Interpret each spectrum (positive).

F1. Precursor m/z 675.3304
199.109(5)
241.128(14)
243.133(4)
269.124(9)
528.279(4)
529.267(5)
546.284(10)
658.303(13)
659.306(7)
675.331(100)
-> C27H47N8O12+; most likely C27H46N8O12 as [M+H]+. No structure assigned. Confidence 0.87. tR 2.2 min.
Assigned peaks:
199.109 C12H13N3+•
529.267 C20H41N4O12+
658.303 C27H44N7O12+ (loss of NH3)
659.306 C27H45N7O12+•
675.331 precursor
Ranked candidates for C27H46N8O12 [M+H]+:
CC(C)CC(NC(=O)C(CCC(=O)O)NC(=O)C(N)CCCN=C(N)N)C(=O)NC(CCC(=O)O)C(=O)NC(CCC(=O)O)C(=O)O 16%
CCC(C)C(NC(=O)C(CCC(=O)O)NC(=O)C(N)CCCNC(=N)N)C(=O)NC(CCC(=O)O)C(=O)NC(CCC(=O)O)C(=O)O (in silico) 5%
something else 79%

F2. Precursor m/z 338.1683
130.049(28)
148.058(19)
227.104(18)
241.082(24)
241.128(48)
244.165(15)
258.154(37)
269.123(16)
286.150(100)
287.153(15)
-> By mass alone: 130.049 C5H8NO3+. Formula: undetermined. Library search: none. tR 2.2 min.

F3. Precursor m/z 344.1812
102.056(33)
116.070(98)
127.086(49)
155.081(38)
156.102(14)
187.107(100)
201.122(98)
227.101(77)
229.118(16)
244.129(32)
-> Ion formula probably C15H26N3O6+. Confidence 0.87. tR 2.1 min.
Assigned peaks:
116.070 C5H10NO2+
127.086 C6H11N2O+
155.081 C7H11N2O2+
156.102 C8H14NO2+
187.107 C8H15N2O3+
201.122 C9H17N2O3+
227.101 C10H15N2O4+
229.118 C10H17N2O4+
244.129 C10H18N3O4+

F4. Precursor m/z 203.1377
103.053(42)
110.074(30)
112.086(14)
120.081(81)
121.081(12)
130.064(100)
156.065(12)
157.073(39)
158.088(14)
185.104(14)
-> Formula: undetermined. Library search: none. tR 2.1 min.

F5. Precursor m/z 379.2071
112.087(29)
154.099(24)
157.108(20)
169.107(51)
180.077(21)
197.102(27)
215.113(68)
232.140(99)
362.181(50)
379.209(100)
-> [M+H]+ of C17H26N6O4; probably Arg-Gly-Phe, NC(N)=NCCCC(N)C(=O)NCC(=O)NC(Cc1ccccc1)C(=O)O or a near isomer. Confidence 0.72. tR 2.3 min.
Assigned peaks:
112.087 C5H10N3+
157.108 C6H13N4O+
169.107 C7H13N4O+
197.102 C8H13N4O2+
215.113 C8H15N4O3+
232.140 C8H18N5O3+
362.181 C17H24N5O4+ (loss of NH3)
379.209 precursor
Ranked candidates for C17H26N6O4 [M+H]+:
Arg-Gly-Phe, NC(N)=NCCCC(N)C(=O)NCC(=O)NC(Cc1ccccc1)C(=O)O 72%
something else 28%

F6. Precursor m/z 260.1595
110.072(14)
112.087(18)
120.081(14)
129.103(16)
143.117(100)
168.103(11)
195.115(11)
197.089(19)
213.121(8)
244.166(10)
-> C11H22N3O4+; most likely C11H21N3O4 as [M+H]+. No structure assigned. This scan alone may not settle the call. Confidence 0.73. tR 2.2 min.
Assigned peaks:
110.072 C5H8N3+
112.087 C5H10N3+
120.081 C8H10N+
143.117 C7H15N2O+

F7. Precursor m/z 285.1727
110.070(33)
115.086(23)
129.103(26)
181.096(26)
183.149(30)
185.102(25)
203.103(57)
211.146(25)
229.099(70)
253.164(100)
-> By mass alone: 129.103 C6H13N2O+, 115.086 C5H11N2O+, 110.070 C5H8N3+. Commonly read as 110.070 (histidine immonium), though other structures fit. Formula: undetermined. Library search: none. tR 2.0 min.

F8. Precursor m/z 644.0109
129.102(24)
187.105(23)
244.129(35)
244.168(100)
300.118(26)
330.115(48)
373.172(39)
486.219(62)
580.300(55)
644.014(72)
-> By mass alone: 129.102 C6H13N2O+. Formula: undetermined. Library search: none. tR 2.1 min.

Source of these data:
Mass spectrometer: maXis
Sample: method: C18 reversed phase, ESI positive, maXis Q-TOF; medium: BHI liquid medium; run type: medium control
Data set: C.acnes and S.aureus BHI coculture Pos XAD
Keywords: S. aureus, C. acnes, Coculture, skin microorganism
